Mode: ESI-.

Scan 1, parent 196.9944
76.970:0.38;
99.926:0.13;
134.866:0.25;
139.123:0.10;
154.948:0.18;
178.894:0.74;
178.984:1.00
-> Likely inorganic or metal-containing ion. The spectrum may be mixed. RT 1160 s. CE 77.

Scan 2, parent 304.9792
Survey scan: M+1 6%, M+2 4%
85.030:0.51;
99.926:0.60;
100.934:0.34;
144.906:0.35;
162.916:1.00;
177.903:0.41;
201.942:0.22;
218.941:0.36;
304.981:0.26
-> Likely inorganic or metal-containing ion. RT 1160 s. CE 77.

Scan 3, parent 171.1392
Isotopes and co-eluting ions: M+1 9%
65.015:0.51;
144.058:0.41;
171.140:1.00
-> Ion formula probably C10H19O2-. RT 1161 s. CE 77.

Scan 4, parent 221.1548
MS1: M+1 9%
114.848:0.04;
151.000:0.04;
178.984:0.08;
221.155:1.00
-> Ion formula probably C14H21O2-. Possibly formed in the source. RT 1161 s. CE 77.

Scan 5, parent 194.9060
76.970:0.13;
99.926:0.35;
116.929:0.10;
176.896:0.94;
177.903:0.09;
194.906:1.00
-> Likely inorganic or metal-containing ion. RT 1161 s. CE 77.

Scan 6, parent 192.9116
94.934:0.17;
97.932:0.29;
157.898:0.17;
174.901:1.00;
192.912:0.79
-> Likely inorganic or metal-containing ion. This scan alone may not settle the call. RT 1161 s. CE 77.

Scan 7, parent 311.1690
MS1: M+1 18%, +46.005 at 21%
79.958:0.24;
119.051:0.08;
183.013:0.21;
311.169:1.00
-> [M-H]- of C17H28O3S; probably C11-LAS, CCCCCCC(CCCC)c1ccc(S(=O)(=O)O)cc1 or a near isomer. Class: Benzene and substituted derivatives. RT 1161 s. CE 77.
Ranked candidates for C17H28O3S [M-H]-: 0.10 4-undecan-3-ylbenzenesulfonic acid, CCCCCCCCC(CC)c1ccc(S(=O)(=O)O)cc1; 0.07 C11-LAS, CCCCCCC(CCCC)c1ccc(S(=O)(=O)O)cc1; 0.05 4-undecan-6-ylbenzenesulfonic acid, CCCCCC(CCCCC)c1ccc(S(=O)(=O)O)cc1; 0.04 4-undecan-2-ylbenzenesulfonic acid, CCCCCCCCCC(C)c1ccc(S(=O)(=O)O)cc1; 0.74 none of these
Assigned peaks: 119.051 = C8H7O-; 183.013 = C8H7O3S-; 311.169 = precursor

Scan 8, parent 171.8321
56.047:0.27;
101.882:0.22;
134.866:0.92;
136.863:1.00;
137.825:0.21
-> Likely inorganic or metal-containing ion. This scan alone may not settle the call. RT 1161 s. CE 77.

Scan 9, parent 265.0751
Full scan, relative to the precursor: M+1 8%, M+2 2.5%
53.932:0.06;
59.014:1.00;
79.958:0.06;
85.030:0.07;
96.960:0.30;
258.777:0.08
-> Ion formula C10H17O6S-; adduct and structure open. This scan alone may not settle the call. RT 1162 s. CE 77.
Assigned peaks: 59.014 = C2H3O2-; 85.030 = C4H5O2-; 96.960 = HO4S-

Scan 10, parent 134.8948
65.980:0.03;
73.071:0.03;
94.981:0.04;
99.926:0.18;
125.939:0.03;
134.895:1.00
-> Likely inorganic or metal-containing ion. This scan alone may not settle the call. RT 1162 s. CE 77.

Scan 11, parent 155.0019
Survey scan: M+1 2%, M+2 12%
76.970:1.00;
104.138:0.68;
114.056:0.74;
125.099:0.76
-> Ion formula probably C3H7O5S-. RT 1163 s. CE 77.

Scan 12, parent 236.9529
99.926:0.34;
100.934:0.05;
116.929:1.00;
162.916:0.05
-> Likely inorganic or metal-containing ion. This scan alone may not settle the call. RT 1163 s. CE 77.

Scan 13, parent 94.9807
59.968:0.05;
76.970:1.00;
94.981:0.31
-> Ion formula probably CH3O3S-. RT 1163 s. CE 77.
Assigned peaks: 76.970 = CHO2S- loss of H2O; 94.981 = precursor

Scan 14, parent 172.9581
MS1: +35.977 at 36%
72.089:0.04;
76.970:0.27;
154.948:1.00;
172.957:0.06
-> Ion formula probably C2H5O5S2-. This scan alone may not settle the call. RT 1163 s. CE 77.
Assigned peaks: 76.970 = CHO2S- loss of CH4O3S; 154.948 = C2H3O4S2- loss of H2O; 172.957 = precursor

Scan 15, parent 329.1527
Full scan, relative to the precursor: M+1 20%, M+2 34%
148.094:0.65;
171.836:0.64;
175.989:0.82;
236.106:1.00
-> Ion formula probably C17H26ClO4-. RT 1164 s. CE 77.

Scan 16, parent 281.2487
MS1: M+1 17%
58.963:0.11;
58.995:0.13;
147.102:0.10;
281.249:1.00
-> Ion formula C18H33O2-; adduct and structure open. RT 1164 s. CE 77.

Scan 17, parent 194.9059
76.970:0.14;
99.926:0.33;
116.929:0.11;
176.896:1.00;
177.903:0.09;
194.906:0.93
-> Likely inorganic or metal-containing ion. RT 1164 s. CE 77.

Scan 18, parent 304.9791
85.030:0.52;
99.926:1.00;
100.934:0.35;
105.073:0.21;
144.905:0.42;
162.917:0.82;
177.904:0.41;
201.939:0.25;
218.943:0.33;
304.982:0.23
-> Likely inorganic or metal-containing ion. RT 1164 s. CE 77.

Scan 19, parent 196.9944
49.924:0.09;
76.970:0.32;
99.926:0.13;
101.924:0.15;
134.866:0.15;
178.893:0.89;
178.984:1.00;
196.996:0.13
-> Likely inorganic or metal-containing ion. The spectrum may be mixed. RT 1164 s. CE 77.

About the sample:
Acquired on: Thermo Orbitrap Exploris 240
Run type: pooled QC
This injection: material: Bacterial cells
Title: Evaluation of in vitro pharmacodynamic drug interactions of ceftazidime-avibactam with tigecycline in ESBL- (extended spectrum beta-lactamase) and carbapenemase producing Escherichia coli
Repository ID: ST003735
